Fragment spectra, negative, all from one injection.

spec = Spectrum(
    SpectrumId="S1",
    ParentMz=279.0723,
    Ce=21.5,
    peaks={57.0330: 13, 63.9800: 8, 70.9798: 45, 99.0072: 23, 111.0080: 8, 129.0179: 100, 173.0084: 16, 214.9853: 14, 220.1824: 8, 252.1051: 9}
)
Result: The ion is C10H15O9-. A better scan would help confirm this. RT 2.2 min.

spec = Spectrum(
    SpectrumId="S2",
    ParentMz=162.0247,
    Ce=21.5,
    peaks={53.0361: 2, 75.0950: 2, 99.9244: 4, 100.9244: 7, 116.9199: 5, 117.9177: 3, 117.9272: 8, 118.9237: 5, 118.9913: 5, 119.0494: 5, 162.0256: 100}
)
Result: Reads as inorganic or metal-containing ion. RT 2.2 min.

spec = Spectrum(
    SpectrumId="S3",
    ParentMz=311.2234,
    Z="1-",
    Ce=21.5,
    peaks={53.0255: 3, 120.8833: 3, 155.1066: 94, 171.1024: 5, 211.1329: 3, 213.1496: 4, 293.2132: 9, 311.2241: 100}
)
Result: Best ion formula, uncertain: C18H31O4-. RT 2.2 min.

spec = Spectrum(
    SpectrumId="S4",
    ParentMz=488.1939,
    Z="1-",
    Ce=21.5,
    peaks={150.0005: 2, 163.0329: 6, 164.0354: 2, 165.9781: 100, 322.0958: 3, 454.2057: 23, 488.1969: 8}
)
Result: Neutral losses: H2S to 454.2057. Likely formula C26H35NO4S2 ([M-H]-, ion C26H34NO4S2-). RT 2.2 min.

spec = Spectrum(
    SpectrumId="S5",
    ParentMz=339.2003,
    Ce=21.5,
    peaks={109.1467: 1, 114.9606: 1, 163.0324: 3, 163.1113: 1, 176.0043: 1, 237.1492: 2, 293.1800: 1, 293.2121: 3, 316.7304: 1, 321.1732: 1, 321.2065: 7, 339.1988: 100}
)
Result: Best ion formula, uncertain: C19H31O3S-. A better scan would help confirm this. RT 2.2 min.

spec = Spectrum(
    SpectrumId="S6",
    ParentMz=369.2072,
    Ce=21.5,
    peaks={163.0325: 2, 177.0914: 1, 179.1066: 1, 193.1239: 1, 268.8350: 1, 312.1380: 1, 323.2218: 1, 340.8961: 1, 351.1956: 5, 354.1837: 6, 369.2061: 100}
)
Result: Neutral losses: H2O to 351.1956. Likely formula C23H30O4 ([M-H]-, ion C23H29O4-). The spectrum may be mixed. RT 2.2 min.

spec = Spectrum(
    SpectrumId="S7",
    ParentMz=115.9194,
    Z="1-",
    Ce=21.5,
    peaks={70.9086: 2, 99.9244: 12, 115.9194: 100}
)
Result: Reads as inorganic or metal-containing ion. A better scan would help confirm this. RT 2.2 min.

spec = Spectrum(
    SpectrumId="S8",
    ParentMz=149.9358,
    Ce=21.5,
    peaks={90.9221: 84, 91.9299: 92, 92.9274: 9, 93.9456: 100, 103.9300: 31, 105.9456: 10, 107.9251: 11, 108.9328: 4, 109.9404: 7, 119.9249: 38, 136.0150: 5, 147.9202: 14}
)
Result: Reads as inorganic or metal-containing ion. RT 2.2 min.

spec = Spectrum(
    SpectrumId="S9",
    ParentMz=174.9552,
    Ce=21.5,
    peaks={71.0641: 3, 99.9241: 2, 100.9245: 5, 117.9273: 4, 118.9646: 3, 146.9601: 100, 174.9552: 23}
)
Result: Reads as inorganic or metal-containing ion. RT 2.2 min.

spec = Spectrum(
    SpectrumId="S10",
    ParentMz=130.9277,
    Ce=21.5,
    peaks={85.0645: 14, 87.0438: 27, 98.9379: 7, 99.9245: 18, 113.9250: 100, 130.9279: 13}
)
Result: Reads as inorganic or metal-containing ion. The spectrum may be mixed. RT 2.2 min.

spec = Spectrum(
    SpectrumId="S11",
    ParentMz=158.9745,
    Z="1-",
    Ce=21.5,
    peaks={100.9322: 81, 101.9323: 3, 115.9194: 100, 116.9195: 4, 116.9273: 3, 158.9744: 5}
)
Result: Reads as inorganic or metal-containing ion. RT 2.2 min.

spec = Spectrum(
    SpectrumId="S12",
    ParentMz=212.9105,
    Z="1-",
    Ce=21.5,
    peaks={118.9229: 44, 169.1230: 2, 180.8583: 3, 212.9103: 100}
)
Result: Reads as inorganic or metal-containing ion. A better scan would help confirm this. RT 2.2 min.

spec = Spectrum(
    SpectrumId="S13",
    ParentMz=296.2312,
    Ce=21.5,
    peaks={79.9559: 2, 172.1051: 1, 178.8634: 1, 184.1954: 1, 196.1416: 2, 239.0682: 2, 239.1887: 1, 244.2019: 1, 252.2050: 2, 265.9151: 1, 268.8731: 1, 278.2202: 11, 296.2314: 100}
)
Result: Neutral losses: H2O to 278.2202. The ion is C18H31O3-. What was isolated is the M+1 isotope of that ion. The spectrum may be mixed. RT 2.2 min.

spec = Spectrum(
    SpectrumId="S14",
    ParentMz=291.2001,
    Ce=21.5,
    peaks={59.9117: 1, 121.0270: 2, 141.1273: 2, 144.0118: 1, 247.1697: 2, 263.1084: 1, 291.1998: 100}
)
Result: Best ion formula, uncertain: C15H31O3S-. A better scan would help confirm this. RT 2.3 min.

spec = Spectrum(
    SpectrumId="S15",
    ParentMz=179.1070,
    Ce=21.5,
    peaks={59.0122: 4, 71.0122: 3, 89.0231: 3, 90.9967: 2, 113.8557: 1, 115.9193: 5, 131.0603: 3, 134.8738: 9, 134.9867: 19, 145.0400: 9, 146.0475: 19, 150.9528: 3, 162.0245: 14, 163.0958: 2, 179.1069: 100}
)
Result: Reads as inorganic or metal-containing ion. A better scan would help confirm this. The spectrum may be mixed. RT 2.3 min.

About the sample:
Source: Solanum lycopersicum
Acquired on: Thermo Q Exactive Plus Orbitrap
This injection: method: C30 reversed phase, negative mode; treatment: control (no waterlogging); extract: isopropanol/chloroform/methanol lipid extraction; material: roots; strain: Moneymaker; chromatography: Reversed phase; Thermo Accucore C30 (150 x 2.1mm,2.6um)
Project: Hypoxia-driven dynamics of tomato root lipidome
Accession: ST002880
